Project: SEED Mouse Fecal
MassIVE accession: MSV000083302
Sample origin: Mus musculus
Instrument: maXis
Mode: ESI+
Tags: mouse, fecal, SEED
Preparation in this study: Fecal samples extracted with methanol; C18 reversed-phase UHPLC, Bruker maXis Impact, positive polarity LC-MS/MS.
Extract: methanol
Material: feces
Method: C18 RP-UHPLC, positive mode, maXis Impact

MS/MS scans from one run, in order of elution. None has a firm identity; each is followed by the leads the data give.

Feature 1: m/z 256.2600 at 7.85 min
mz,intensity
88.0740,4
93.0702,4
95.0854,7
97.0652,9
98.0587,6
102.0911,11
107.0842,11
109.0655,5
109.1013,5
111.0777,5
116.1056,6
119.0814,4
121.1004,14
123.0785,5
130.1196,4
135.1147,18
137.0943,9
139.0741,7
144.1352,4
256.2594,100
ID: Best ion formula, uncertain: C16H34NO+. This scan alone may not settle the call. Confidence 0.89.
Fragment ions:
m/z 88.0740 C4H10NO+
m/z 93.0702 C7H9+
m/z 95.0854 C7H11+
m/z 97.0652 C6H9O+
m/z 102.0911 C5H12NO+
m/z 107.0842 C8H11+
m/z 109.1013 C8H13+
m/z 116.1056 C6H14NO+
m/z 121.1004 C9H13+
m/z 135.1147 C10H15+
m/z 256.2594 C16H34NO+ precursor

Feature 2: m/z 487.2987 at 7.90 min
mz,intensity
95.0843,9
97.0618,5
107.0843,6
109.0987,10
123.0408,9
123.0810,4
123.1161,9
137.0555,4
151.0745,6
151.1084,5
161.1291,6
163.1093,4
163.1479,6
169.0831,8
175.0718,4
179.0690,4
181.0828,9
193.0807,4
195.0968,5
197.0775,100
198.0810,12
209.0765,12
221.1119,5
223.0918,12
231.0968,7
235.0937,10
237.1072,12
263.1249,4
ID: Best ion formula, uncertain: C29H43O6+. Confidence 0.75.
Fragment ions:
m/z 95.0843 C7H11+
m/z 107.0843 C8H11+
m/z 109.0987 C8H13+
m/z 123.0810 C8H11O+
m/z 123.1161 C9H15+
m/z 151.0745 C9H11O2+
m/z 163.1093 C11H15O+
m/z 163.1479 C12H19+
m/z 169.0831 C9H13O3+
m/z 179.0690 C10H11O3+
m/z 181.0828 C10H13O3+
m/z 197.0775 C10H13O4+
m/z 235.0937 C13H15O4+
m/z 263.1249 C15H19O4+

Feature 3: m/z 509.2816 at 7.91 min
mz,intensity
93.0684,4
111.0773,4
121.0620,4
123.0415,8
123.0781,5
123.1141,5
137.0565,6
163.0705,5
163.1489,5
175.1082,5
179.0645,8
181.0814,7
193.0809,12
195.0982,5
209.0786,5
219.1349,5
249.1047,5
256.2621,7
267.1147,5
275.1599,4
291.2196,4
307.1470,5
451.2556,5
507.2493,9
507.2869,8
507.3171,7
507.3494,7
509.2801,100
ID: Best ion formula, uncertain: C29H42NaO6+. This scan alone may not settle the call. Confidence 0.73.
Fragment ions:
m/z 111.0773 C5H12NaO+
m/z 121.0620 C6H10NaO+
m/z 137.0565 C6H10NaO2+
m/z 163.0705 C8H12NaO2+
m/z 163.1489 C12H19+
m/z 175.1082 C10H16NaO+
m/z 181.0814 C8H14NaO3+
m/z 193.0809 C9H14NaO3+
m/z 307.1470 C15H24NaO5+
m/z 509.2801 C29H42NaO6+ precursor

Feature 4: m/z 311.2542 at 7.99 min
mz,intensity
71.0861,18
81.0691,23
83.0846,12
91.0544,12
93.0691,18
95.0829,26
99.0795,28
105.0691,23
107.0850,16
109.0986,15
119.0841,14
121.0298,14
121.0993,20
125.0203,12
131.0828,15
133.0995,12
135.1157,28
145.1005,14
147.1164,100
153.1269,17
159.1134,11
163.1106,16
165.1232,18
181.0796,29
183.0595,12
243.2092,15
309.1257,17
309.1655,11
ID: A weak lead: FA 18:2;O methyl ester, C19H34O3, [M+H]+. Confidence 0.53.
Fragment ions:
m/z 71.0861 C5H11+
m/z 81.0691 C6H9+
m/z 83.0846 C6H11+
m/z 91.0544 C7H7+
m/z 93.0691 C7H9+
m/z 99.0795 C6H11O+
m/z 105.0691 C8H9+
m/z 107.0850 C8H11+
m/z 109.0986 C8H13+
m/z 119.0841 C9H11+
m/z 121.0993 C9H13+
m/z 133.0995 C10H13+
m/z 135.1157 C10H15+
m/z 145.1005 C11H13+
m/z 147.1164 C11H15+
m/z 153.1269 C10H17O+
m/z 163.1106 C11H15O+
m/z 243.2092 C18H27+

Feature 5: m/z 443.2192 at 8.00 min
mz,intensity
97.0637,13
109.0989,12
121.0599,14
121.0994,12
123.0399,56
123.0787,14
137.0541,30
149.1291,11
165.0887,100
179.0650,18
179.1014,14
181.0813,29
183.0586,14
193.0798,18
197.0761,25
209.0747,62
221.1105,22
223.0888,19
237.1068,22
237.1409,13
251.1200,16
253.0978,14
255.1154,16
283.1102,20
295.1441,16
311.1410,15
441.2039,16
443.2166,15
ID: Best ion formula, uncertain: C24H31N2O6+. The call may need more than this one scan. Confidence 0.54.
Fragment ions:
m/z 97.0637 C6H9O+
m/z 109.0989 C8H13+
m/z 121.0599 C3H9N2O3+
m/z 121.0994 C9H13+
m/z 123.0399 C2H7N2O4+
m/z 123.0787 C8H11O+
m/z 137.0541 C3H9N2O4+
m/z 149.1291 C6H17N2O2+
m/z 165.0887 C10H13O2+
m/z 179.0650 C5H11N2O5+
m/z 179.1014 C6H15N2O4+
m/z 181.0813 C5H13N2O5+
m/z 183.0586 C4H11N2O6+
m/z 193.0798 C6H13N2O5+
m/z 197.0761 C5H13N2O6+
m/z 209.0747 C6H13N2O6+
m/z 221.1105 C8H17N2O5+
m/z 223.0888 C7H15N2O6+
m/z 237.1068 C8H17N2O6+
m/z 237.1409 C9H21N2O5+
m/z 251.1200 C9H19N2O6+
m/z 253.0978 C15H13N2O2+
m/z 283.1102 C21H15O+
m/z 311.1410 C23H19O+
m/z 443.2166 C24H31N2O6+ precursor

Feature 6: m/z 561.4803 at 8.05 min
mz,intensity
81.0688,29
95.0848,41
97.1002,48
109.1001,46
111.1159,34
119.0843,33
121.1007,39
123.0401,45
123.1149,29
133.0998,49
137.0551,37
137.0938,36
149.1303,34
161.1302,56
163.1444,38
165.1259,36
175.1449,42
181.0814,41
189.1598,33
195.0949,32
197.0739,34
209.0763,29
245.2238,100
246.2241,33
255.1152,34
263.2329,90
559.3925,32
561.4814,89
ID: Best ion formula, uncertain: C36H65O4+. Confidence 0.75.
Fragment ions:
m/z 81.0688 C6H9+
m/z 95.0848 C7H11+
m/z 97.1002 C7H13+
m/z 109.1001 C8H13+
m/z 111.1159 C8H15+
m/z 119.0843 C9H11+
m/z 121.1007 C9H13+
m/z 123.1149 C9H15+
m/z 133.0998 C10H13+
m/z 137.0938 C9H13O+
m/z 149.1303 C11H17+
m/z 161.1302 C12H17+
m/z 165.1259 C11H17O+
m/z 245.2238 C18H29+
m/z 263.2329 C18H31O+
m/z 561.4814 C36H65O4+ precursor

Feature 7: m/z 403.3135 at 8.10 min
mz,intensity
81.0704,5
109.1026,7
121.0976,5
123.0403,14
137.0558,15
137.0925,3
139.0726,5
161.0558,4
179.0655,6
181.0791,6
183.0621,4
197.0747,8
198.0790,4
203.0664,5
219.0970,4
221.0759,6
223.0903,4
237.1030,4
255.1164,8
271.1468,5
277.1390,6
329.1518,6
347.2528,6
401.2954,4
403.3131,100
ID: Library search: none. No formula scored well. Precursor loses C4H8 to 347.2528. By mass alone: 81.0704 C6H9+.

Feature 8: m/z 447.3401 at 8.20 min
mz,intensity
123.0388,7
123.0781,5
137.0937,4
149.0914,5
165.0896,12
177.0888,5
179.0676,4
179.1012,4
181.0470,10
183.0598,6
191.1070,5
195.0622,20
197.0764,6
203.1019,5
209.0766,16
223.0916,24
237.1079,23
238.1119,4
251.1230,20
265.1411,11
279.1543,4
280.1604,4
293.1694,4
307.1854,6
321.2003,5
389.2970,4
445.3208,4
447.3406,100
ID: Best ion formula, uncertain: C26H48NaO4+. This scan alone may not settle the call. Confidence 0.79.
Fragment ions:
m/z 149.0914 C8H14NaO+
m/z 179.1012 C9H16NaO2+
m/z 183.0598 C7H12NaO4+
m/z 191.1070 C12H15O2+
m/z 197.0764 C8H14NaO4+
m/z 203.1019 C11H16NaO2+
m/z 209.0766 C9H14NaO4+
m/z 223.0916 C10H16NaO4+
m/z 251.1230 C12H20NaO4+
m/z 265.1411 C13H22NaO4+
m/z 279.1543 C14H24NaO4+
m/z 293.1694 C15H26NaO4+
m/z 307.1854 C16H28NaO4+
m/z 321.2003 C17H30NaO4+
m/z 389.2970 C23H42NaO3+
m/z 447.3406 C26H48NaO4+ precursor
Chance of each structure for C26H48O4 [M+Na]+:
DINCH, CC(C)CCCCCCOC(=O)C1CCCCC1C(=O)OCCCCCCC(C)C 0.17
something else 0.83
